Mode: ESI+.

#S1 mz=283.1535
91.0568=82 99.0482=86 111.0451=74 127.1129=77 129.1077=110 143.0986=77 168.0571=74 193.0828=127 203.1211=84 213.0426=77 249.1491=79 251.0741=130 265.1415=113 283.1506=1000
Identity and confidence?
Tentative composition C15H23O5+. Retention time: 2.6 min.

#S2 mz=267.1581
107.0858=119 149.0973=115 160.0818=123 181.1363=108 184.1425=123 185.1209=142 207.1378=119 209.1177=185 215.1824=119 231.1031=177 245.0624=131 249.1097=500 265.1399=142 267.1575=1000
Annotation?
Tentative composition C15H23O4+. This scan alone may not settle the call. Retention time: 2.5 min.

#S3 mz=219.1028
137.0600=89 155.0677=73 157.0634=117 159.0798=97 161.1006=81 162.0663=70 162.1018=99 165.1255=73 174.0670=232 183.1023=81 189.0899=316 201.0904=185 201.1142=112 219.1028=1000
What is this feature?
Tentative composition C13H15O3+. Retention time: 2.8 min.
Assigned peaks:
m/z 137.0600 C8H9O2+ (C5H6O lost)
m/z 157.0634 C11H9O+ (C2H6O2 lost)
m/z 159.0798 C11H11O+ (C2H4O2 lost)
m/z 189.0899 C12H13O2+ (CH2O lost)
m/z 201.0904 C13H13O2+ (H2O lost)
m/z 219.1028 precursor

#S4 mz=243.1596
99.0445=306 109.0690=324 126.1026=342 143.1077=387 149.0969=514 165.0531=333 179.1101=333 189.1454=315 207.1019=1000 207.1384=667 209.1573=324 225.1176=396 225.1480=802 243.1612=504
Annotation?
Tentative composition C13H23O4+. This scan alone may not settle the call. Much of the strong signal is not assigned to this ion. Retention time: 2.6 min.

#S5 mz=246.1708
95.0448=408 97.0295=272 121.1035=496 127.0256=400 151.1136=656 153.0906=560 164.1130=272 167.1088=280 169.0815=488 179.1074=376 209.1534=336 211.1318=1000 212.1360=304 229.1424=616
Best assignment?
Tentative composition C12H24NO4+. Retention time: 2.4 min.

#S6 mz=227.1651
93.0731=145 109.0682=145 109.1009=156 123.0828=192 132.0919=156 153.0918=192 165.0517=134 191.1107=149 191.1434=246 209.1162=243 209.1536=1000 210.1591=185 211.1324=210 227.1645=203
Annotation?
Tentative composition C13H23O3+. Retention time: 2.7 min.

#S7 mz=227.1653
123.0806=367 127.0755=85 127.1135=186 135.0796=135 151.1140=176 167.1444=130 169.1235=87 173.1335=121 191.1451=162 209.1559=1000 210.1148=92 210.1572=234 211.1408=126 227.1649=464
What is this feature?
Tentative composition C13H23O3+. Retention time: 2.8 min.
Assigned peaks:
m/z 123.0806 C8H11O+ (C5H12O2 lost)
m/z 127.0755 C7H11O2+ (C6H12O lost)
m/z 127.1135 C8H15O+ (C5H8O2 lost)
m/z 167.1444 C11H19O+ (C2H4O2 lost)
m/z 169.1235 C10H17O2+ (C3H6O lost)
m/z 173.1335 C13H17+ (3 H2O lost)
m/z 191.1451 C13H19O+ (2 H2O lost)
m/z 209.1559 C13H21O2+ (H2O lost)
m/z 227.1649 precursor

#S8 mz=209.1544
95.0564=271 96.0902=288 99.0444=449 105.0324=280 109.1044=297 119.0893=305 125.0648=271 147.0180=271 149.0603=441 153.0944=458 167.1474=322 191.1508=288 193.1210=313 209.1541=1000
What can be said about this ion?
Tentative composition C13H21O2+. Much of the strong signal is not assigned to this ion. Retention time: 2.6 min.

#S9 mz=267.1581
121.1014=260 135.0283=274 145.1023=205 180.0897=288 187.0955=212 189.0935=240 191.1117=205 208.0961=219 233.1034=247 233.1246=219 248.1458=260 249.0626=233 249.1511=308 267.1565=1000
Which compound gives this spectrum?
Ion C15H23O4+, likely [M+H]+ of C15H22O4; structure open. Much of the strong signal is not assigned to this ion. Retention time: 2.6 min.

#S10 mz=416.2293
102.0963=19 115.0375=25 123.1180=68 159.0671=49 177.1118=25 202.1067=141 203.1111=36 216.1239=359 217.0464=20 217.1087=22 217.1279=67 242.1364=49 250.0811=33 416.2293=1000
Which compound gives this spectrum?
Ion C20H34NO8+, likely [M+H]+ of C20H33NO8; structure open. This scan alone may not settle the call. Retention time: 2.6 min.
Assigned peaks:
m/z 115.0375 C5H7O3+
m/z 123.1180 C9H15+
m/z 177.1118 C8H17O4+
m/z 202.1067 C9H16NO4+
m/z 216.1239 C10H18NO4+
m/z 217.1087 C10H17O5+ (C10H17NO3 lost)
m/z 242.1364 C12H20NO4+ (C8H14O4 lost)
m/z 416.2293 precursor
Candidates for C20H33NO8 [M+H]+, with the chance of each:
COC(=O)CCC(=O)OCCN1C(C)(C)CC(OC(=O)CCC(=O)O)CC1(C)C (in silico), p=0.16
something else, p=0.84

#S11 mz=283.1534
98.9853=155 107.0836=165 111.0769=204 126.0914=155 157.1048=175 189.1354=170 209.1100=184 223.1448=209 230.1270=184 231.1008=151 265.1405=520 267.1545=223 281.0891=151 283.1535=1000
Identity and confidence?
Tentative composition C15H23O5+. This scan alone may not settle the call. Much of the strong signal is not assigned to this ion. Retention time: 2.4 min.

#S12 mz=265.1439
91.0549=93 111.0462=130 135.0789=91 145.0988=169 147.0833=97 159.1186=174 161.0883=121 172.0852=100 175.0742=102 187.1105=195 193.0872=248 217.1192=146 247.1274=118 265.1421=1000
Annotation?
Tentative composition C15H21O4+. Retention time: 2.5 min.

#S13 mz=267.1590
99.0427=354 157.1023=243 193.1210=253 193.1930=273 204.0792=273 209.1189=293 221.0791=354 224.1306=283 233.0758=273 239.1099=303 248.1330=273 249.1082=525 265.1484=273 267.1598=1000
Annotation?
Tentative composition C15H23O4+. This scan alone may not settle the call. Retention time: 2.4 min.

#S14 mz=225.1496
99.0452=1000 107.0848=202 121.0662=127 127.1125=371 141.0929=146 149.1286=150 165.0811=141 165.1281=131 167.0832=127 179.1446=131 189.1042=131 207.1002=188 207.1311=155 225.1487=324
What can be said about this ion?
Tentative composition C13H21O3+. Retention time: 2.7 min.
Assigned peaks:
m/z 99.0452 C5H7O2+ (C8H14O lost)
m/z 107.0848 C8H11+ (C5H10O3 lost)
m/z 121.0662 C8H9O+ (C5H12O2 lost)
m/z 127.1125 C8H15O+ (C5H6O2 lost)
m/z 141.0929 C8H13O2+ (C5H8O lost)
m/z 165.1281 C11H17O+ (C2H4O2 lost)
m/z 179.1446 C12H19O+ (CH2O2 lost)
m/z 225.1487 precursor

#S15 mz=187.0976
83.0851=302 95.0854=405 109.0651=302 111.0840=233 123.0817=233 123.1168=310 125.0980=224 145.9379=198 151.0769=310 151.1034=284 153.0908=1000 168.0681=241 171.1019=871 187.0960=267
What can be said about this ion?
Tentative composition C9H15O4+. This scan alone may not settle the call. Retention time: 2.5 min.

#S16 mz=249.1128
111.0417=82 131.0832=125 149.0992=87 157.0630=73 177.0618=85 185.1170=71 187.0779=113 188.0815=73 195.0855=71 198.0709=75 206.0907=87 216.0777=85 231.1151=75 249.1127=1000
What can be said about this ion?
The ion is C14H17O4+. This scan alone may not settle the call. Retention time: 2.8 min.

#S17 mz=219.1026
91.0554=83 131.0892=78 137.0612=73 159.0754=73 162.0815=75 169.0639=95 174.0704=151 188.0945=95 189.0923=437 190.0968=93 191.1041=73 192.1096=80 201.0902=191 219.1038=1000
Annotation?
Tentative composition C13H15O3+. Retention time: 2.8 min.

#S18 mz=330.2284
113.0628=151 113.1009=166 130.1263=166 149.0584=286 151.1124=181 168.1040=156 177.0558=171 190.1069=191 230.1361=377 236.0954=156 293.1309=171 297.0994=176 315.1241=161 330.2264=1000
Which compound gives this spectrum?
Tentative composition C17H32NO5+. This scan alone may not settle the call. Retention time: 2.4 min.

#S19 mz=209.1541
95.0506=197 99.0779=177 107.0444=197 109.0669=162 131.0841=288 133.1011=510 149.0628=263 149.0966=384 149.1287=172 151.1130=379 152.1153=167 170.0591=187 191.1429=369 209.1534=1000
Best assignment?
The ion is C13H21O2+. Retention time: 2.5 min.

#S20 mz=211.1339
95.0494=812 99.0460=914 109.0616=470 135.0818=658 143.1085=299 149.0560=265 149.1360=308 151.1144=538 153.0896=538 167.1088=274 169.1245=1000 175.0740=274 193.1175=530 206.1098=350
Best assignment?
Losses from the precursor: C2H2O to 169.1245, C2H4O2 to 151.1144. Fragments with one fitting formula: 143.1085 C8H15O2+, 99.0460 C5H7O2+. Formula: undetermined. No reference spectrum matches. Retention time: 2.4 min.

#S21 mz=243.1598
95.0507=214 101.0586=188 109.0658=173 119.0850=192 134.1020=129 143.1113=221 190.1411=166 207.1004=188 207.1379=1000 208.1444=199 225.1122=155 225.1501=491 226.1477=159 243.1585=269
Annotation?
Tentative composition C13H23O4+. Retention time: 2.5 min.
Assigned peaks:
m/z 95.0507 C6H7O+ (C7H16O3 lost)
m/z 101.0586 C5H9O2+ (C8H14O2 lost)
m/z 109.0658 C7H9O+ (C6H14O3 lost)
m/z 119.0850 C9H11+ (C4H12O4 lost)
m/z 207.1379 C13H19O2+ (2 H2O lost)
m/z 225.1501 C13H21O3+ (H2O lost)
m/z 243.1585 precursor

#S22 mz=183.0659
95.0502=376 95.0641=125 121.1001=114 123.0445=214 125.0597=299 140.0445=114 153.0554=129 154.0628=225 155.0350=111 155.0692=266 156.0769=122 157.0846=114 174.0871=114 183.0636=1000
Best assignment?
Ion C9H11O4+, likely [M+H]+ of C9H10O4; structure open. Retention time: 2.7 min.
Assigned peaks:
m/z 95.0502 C6H7O+ (C3H4O3 lost)
m/z 123.0445 C7H7O2+ (C2H4O2 lost)
m/z 125.0597 C7H9O2+ (C2H2O2 lost)
m/z 153.0554 C8H9O3+ (CH2O lost)
m/z 155.0350 C7H7O4+ (C2H4 lost)
m/z 155.0692 C8H11O3+ (CO lost)
m/z 183.0636 precursor
Candidates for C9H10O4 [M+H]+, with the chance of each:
Syringaldehyde, COc1cc(C=O)cc(OC)c1O, p=0.24
6-methoxy-4-methyl-2,3-(methylenedioxy)phenol, COc1cc(C)c2c(c1O)OCO2, p=0.08
4-methoxy-7-methylbenzo[d][1,3]dioxol-5-OL, COc1c(O)cc(C)c2c1OCO2, p=0.07
something else, p=0.61

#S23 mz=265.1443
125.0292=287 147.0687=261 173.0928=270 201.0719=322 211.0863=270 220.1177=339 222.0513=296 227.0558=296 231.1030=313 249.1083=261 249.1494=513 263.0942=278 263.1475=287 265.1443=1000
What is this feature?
Tentative composition C15H21O4+. This scan alone may not settle the call. Much of the strong signal is not assigned to this ion. Retention time: 2.5 min.

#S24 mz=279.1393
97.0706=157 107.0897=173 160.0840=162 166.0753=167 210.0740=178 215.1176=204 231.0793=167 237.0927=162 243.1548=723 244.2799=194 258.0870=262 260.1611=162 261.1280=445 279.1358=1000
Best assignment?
Losses from the precursor: H2O to 261.1280, C3H6 to 237.0927. Formula: undetermined. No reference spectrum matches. Retention time: 2.9 min.

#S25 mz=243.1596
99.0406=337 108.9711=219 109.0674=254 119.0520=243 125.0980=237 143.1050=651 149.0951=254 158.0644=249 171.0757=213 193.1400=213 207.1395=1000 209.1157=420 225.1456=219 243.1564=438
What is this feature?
Tentative composition C13H23O4+. Much of the strong signal is not assigned to this ion. Retention time: 2.5 min.

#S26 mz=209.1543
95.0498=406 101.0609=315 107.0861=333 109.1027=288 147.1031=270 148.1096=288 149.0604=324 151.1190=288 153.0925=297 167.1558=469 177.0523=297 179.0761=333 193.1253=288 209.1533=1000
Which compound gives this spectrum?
Tentative composition C13H21O2+. Much of the strong signal is not assigned to this ion. Retention time: 2.8 min.

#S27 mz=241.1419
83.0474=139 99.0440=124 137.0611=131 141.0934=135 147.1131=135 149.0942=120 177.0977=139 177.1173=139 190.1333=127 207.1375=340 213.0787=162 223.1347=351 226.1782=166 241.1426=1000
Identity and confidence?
Tentative composition C13H21O4+. This scan alone may not settle the call. Retention time: 2.4 min.

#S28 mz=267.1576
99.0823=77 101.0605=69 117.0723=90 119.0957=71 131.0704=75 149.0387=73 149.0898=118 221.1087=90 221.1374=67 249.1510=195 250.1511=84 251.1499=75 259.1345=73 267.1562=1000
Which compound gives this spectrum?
Tentative composition C15H23O4+. This scan alone may not settle the call. Retention time: 2.6 min.

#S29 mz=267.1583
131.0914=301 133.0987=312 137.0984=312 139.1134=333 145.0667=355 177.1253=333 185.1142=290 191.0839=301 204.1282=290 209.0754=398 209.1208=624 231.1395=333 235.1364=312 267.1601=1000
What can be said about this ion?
Tentative composition C15H23O4+. Much of the strong signal is not assigned to this ion. Retention time: 2.4 min.

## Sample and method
Acquired on: maXis
Run type: blank
Method: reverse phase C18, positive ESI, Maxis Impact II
Study: Lululemon clothes study
